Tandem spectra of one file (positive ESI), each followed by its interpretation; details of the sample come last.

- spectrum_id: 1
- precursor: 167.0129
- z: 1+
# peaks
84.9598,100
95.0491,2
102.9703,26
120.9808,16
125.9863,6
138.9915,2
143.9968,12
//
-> Likely inorganic or metal-containing ion. Retention time: 411 s.

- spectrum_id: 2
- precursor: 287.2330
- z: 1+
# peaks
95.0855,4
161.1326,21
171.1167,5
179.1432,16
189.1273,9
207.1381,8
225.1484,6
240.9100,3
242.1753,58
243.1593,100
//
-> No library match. No formula scored well. Neutral losses: C2H7N to 242.1753. Retention time: 387 s.

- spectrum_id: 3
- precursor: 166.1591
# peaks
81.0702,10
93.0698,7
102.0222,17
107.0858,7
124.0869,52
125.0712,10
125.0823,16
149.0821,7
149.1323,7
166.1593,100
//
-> Tentative composition C11H20N+. May be an in-source fragment. Retention time: 399 s.

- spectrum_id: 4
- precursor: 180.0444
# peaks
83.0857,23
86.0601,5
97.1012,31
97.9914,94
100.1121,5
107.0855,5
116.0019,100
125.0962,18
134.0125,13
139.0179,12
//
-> Probably not a sample metabolite as such: calcium adduct ion, CaC6H10N3O+. This scan alone may not settle the call. Retention time: 399 s.

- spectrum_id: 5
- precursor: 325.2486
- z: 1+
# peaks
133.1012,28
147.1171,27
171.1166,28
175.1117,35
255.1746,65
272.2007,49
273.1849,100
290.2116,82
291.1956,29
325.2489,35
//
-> Likely formula C18H32N2O3 ([M+H]+, ion C18H33N2O3+). This scan alone may not settle the call. Retention time: 416 s.
Assigned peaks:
325.2489 = precursor
290.2116 = C18H28NO2+ (loss of H2O + NH3)
272.2007 = C18H26NO+ (loss of 2 H2O + NH3)
175.1117 = C12H15O+
171.1166 = C13H15+
147.1171 = C11H15+
133.1012 = C10H13+

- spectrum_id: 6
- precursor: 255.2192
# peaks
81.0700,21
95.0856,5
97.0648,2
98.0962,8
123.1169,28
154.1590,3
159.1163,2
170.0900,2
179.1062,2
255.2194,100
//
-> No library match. No formula scored well. By mass alone: 154.1590 C10H20N+, 98.0962 C6H12N+. Retention time: 365 s.

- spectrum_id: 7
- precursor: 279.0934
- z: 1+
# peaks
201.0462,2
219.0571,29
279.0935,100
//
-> Ion formula C18H16OP+; adduct and structure open. Retention time: 417 s.

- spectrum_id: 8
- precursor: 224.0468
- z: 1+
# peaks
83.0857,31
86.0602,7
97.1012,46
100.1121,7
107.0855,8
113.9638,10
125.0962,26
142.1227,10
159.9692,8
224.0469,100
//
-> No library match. No formula scored well. By mass alone: 107.0855 C8H11+, 86.0602 C4H8NO+. Retention time: 420 s.

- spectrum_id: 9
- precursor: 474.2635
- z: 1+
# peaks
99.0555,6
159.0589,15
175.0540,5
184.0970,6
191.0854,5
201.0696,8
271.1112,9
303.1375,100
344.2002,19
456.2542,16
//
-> Tentative composition C22H40N3O6S+. Retention time: 410 s.
Assigned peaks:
456.2542 = C22H38N3O5S+ (loss of H2O)
344.2002 = C16H30N3O3S+
303.1375 = C13H23N2O4S+
271.1112 = C12H19N2O3S+
184.0970 = C9H14NO3+
159.0589 = C6H11N2OS+
99.0555 = C4H7N2O+

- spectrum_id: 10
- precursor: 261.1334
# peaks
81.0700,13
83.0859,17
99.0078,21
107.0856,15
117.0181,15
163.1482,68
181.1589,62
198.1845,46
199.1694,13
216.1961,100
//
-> Ion formula C12H21O6+; adduct and structure open. This scan alone may not settle the call. Much of the strong signal is not assigned to this ion. Retention time: 409 s.

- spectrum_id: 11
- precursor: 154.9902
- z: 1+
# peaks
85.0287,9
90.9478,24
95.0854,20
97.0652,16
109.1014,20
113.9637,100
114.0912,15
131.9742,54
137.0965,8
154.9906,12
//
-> Probably not a sample metabolite as such: iron adduct ion, FeC4H7N2O+. Retention time: 388 s.

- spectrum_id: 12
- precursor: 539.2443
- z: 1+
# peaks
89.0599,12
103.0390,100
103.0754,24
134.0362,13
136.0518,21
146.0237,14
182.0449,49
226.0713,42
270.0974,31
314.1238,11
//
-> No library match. No formula scored well. By mass alone: 103.0754 C5H11O2+, 103.0390 C4H7O3+, 89.0599 C4H9O2+. Retention time: 414 s.

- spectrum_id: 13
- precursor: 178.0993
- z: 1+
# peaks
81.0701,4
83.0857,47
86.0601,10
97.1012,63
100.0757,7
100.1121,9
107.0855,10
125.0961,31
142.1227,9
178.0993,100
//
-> [M+H]+ of C8H16ClNO; best candidate, uncertain: 8-chlorooctanamide, NC(=O)CCCCCCCCl. Retention time: 398 s.
Structure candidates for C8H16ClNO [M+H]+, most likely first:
0.64 8-chlorooctanamide, NC(=O)CCCCCCCCl
0.36 other
Assigned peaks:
178.0993 = precursor
142.1227 = C8H16NO+ (loss of HCl)
100.1121 = C6H14N+ (loss of C2H3ClO)
100.0757 = C5H10NO+ (loss of C3H7Cl)
97.1012 = C7H13+ (loss of CH4ClNO)
86.0601 = C4H8NO+ (loss of C4H9Cl)
83.0857 = C6H11+ (loss of C2H6ClNO)
81.0701 = C6H9+ (loss of C2H8ClNO)

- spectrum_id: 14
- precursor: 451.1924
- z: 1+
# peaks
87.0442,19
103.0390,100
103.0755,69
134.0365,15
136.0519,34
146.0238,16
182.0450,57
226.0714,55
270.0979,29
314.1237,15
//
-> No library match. No formula scored well. By mass alone: 103.0755 C5H11O2+, 103.0390 C4H7O3+, 87.0442 C4H7O2+. Retention time: 400 s.

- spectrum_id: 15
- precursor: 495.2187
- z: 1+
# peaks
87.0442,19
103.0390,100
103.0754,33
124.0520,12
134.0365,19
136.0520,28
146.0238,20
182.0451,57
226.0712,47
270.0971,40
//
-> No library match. No formula scored well. By mass alone: 103.0754 C5H11O2+, 103.0390 C4H7O3+, 87.0442 C4H7O2+. Retention time: 408 s.

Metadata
Mass spectrometer: Q Exactive
Study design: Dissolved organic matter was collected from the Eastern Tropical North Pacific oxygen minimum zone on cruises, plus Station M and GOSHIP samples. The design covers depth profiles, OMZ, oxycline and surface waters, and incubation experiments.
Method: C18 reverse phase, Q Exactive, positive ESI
Run type: blank
Study: Lab ETNP 2017 and 2018
Keywords: DOM, marine metabolomes
Accession: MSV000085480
